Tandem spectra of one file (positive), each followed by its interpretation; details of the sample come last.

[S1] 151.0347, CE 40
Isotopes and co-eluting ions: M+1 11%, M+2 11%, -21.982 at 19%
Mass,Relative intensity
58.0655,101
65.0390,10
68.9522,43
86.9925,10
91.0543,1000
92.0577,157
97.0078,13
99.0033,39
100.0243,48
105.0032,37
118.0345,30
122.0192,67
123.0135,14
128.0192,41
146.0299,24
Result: Formula: undetermined. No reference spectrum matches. RT 7.3 min.

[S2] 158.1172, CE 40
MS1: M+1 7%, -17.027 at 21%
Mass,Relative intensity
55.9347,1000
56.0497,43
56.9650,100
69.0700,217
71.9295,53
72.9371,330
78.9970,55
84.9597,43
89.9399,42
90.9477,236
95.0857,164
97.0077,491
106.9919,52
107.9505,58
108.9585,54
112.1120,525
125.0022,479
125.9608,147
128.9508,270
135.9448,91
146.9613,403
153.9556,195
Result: Ion C8H16NO2+, likely [M+H]+ of C8H15NO2; structure open. Some main peaks are unassigned, so the spectrum may be mixed. RT 7.3 min.

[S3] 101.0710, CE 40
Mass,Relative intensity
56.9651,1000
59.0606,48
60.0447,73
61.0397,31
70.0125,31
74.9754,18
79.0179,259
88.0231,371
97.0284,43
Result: Tentative composition C4H9N2O+. This spectrum alone may not be enough to confirm it. Some main peaks are unassigned, so the spectrum may be mixed. The spectrum may be mixed. RT 7.3 min.

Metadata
Source: Canis lupus familiaris
Instrument: Thermo Q Exactive Orbitrap
Material: serum
Sample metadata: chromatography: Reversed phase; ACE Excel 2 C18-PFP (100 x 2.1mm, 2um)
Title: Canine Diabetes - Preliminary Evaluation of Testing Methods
